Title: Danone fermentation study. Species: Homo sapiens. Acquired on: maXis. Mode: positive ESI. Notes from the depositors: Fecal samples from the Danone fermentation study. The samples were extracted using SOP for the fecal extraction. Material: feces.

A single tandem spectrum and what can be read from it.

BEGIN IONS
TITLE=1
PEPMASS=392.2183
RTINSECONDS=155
392.2190 18
347.1902 7
299.0544 5
279.1708 5 C15H23N2O3+
228.1447 15
227.1378 91 C11H19N2O3+
224.0538 5 C10H10NO5+
200.1446 11
199.1434 100 C10H19N2O2+
183.1120 11 C9H15N2O2+
181.1361 6
171.1513 20
166.0876 25
155.1205 5
149.0575 5
99.0527 6
98.0952 21
88.0752 9 C4H10NO+
END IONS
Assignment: Ion C20H30N3O5+, likely [M+H]+ of C20H29N3O5; structure open. Class: Carboxylic acids and derivatives.
Possible structures for C20H29N3O5 [M+H]+ (probability): CCC(C)C(NC(=O)C1CC(O)CN1)C(=O)NC(Cc1ccccc1)C(=O)O (in silico): 8% | CC(C)CC(NC(=O)C1CC(O)CN1)C(=O)NC(Cc1ccccc1)C(=O)O (in silico): 3% | something else: 89%
